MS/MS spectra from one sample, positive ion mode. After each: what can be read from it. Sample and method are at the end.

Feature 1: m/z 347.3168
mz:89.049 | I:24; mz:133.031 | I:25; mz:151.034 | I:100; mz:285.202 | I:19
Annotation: Ion formula C20H43O4+; adduct and structure open. A better scan would help confirm this. Much of the strong signal is not assigned to this ion. RT = 6.8 min

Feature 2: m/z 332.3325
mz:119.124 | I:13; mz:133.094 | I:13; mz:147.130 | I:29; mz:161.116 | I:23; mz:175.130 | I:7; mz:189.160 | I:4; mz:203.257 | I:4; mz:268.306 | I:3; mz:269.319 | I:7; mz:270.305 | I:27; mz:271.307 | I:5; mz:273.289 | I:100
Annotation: Ion formula C23H42N+; adduct and structure open. A better scan would help confirm this. Much of the strong signal is not assigned to this ion. RT = 6.9 min

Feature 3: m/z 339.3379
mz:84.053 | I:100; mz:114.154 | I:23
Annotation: Tentative composition C21H43N2O+. A better scan would help confirm this. Much of the strong signal is not assigned to this ion. RT = 7.0 min

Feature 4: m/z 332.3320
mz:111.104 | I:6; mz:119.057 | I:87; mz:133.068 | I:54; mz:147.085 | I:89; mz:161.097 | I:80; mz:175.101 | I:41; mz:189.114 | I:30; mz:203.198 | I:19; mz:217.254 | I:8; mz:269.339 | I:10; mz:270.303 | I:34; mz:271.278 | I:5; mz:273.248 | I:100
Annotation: Ion formula C23H42N+; adduct and structure open. A better scan would help confirm this. Much of the strong signal is not assigned to this ion. RT = 7.0 min

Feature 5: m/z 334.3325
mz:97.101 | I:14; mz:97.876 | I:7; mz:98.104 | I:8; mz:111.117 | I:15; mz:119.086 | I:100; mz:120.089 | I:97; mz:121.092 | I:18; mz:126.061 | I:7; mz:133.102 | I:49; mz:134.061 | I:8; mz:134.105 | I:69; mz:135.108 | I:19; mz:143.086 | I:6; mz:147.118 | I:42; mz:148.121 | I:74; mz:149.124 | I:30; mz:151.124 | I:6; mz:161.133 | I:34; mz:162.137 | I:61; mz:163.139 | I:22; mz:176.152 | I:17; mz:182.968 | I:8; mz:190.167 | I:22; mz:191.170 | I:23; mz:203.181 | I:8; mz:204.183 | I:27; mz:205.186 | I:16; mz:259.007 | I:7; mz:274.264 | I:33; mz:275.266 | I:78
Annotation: Low-mass fragments fit 133.102 C10H13+, 119.086 C9H11+, 97.101 C7H13+. No formula scored well. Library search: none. RT = 7.1 min

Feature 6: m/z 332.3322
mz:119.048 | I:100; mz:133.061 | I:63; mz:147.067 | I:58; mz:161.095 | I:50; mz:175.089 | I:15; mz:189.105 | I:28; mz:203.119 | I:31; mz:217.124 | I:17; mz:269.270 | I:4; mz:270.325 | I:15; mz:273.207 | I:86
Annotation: Tentative composition C23H42N+. Much of the strong signal is not assigned to this ion. RT = 7.1 min

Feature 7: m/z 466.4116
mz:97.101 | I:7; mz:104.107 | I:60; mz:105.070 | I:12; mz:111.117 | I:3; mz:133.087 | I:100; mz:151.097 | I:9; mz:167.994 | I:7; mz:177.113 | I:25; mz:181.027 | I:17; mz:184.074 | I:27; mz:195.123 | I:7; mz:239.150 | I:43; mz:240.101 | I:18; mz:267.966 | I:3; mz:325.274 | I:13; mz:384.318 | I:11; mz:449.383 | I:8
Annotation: Tentative composition C25H56NO6+. Another ion of the same compound would help confirm this. RT = 7.2 min.
Peak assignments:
- 97.101 C7H13+
- 105.070 C8H9+
- 151.097 C6H15O4+
- 195.123 C8H19O5+
- 239.150 C10H23O6+

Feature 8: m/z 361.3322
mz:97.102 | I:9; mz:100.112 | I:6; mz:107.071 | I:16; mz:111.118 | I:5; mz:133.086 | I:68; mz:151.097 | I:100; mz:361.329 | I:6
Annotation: [M+H]+ of C21H44O4; a weak lead is 2-[2-(2-pentadecoxyethoxy)ethoxy]ethanol, CCCCCCCCCCCCCCCOCCOCCOCCO or something close to it. Likely class: Organooxygen compounds. RT = 7.2 min.
Peak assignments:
- 97.102 C7H13+
- 107.071 C4H11O3+
- 111.118 C8H15+
- 151.097 C6H15O4+
- 361.329 C21H45O4+ precursor
Ranked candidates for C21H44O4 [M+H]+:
- 2-[2-(2-pentadecoxyethoxy)ethoxy]ethanol, CCCCCCCCCCCCCCCOCCOCCOCCO 40%
- something else 60%

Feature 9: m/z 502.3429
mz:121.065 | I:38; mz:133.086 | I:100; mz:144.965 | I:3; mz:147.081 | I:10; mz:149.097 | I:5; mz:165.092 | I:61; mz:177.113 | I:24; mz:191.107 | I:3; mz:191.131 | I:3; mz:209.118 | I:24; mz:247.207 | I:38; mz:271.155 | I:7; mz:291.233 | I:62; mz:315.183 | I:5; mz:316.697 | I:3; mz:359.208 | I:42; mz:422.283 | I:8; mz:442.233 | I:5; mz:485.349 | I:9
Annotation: Low-mass fragments fit 165.092 C10H13O2+, 149.097 C10H13O+, 147.081 C10H11O+, 133.086 C6H13O3+, 121.065 C8H9O+. No formula scored well. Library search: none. RT = 7.2 min

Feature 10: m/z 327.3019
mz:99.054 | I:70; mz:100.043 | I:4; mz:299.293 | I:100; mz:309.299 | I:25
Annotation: Ion formula C19H39N2O2+; adduct and structure open. A better scan would help confirm this. RT = 7.3 min

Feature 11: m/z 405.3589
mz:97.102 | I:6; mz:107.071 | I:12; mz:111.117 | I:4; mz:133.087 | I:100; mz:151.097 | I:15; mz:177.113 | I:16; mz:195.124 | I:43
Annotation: C23H49O5+; most likely C23H48O5 as [M+H]+. No structure assigned. Likely class: Organooxygen compounds. RT = 7.3 min.
Peak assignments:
- 97.102 C7H13+
- 107.071 C4H11O3+
- 151.097 C6H15O4+
- 195.124 C8H19O5+
Ranked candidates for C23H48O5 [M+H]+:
- 2-[2-[2-(2-pentadecoxyethoxy)ethoxy]ethoxy]ethanol, CCCCCCCCCCCCCCCOCCOCCOCCOCCO 30%
- something else 70%

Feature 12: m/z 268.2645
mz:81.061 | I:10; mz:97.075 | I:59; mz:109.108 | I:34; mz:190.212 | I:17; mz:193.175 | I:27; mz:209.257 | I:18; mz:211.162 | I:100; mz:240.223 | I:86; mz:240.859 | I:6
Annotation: Tentative composition C17H34NO+. A better scan would help confirm this. Much of the strong signal is not assigned to this ion. RT = 7.4 min

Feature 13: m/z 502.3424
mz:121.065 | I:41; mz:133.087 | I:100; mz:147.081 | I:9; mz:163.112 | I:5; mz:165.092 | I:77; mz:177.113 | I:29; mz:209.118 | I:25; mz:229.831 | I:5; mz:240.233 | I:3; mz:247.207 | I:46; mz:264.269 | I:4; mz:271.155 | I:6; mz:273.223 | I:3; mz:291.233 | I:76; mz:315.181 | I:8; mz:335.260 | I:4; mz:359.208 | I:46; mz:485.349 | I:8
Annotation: Low-mass fragments fit 165.092 C10H13O2+, 133.087 C6H13O3+, 121.065 C8H9O+. No formula scored well. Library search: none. RT = 7.4 min

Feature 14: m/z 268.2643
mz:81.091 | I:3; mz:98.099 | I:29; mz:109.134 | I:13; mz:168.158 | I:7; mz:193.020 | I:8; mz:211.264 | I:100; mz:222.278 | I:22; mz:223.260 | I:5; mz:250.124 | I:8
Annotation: Tentative composition C17H34NO+. A better scan would help confirm this. Much of the strong signal is not assigned to this ion. RT = 7.5 min

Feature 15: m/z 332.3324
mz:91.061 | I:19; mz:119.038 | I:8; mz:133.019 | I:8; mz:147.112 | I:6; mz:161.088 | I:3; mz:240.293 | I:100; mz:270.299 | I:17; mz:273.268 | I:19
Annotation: Tentative composition C23H42N+. A better scan would help confirm this. Much of the strong signal is not assigned to this ion. RT = 7.6 min

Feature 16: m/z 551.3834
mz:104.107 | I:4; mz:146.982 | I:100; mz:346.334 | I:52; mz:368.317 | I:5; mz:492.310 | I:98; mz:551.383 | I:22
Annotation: Tentative composition C32H52N2NaO4+. Another ion of the same compound would help confirm this. RT = 7.6 min

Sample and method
Organism or sample type: Homo sapiens
Instrument: LTQ Orbitrap Velos
Study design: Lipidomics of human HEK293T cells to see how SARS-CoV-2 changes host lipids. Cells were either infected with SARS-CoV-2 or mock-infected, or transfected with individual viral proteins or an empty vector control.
Time: 48 h
Strain: HEK293T
Material: cells
Treatment: viral protein NSP5 C145A mutant plasmid
Project: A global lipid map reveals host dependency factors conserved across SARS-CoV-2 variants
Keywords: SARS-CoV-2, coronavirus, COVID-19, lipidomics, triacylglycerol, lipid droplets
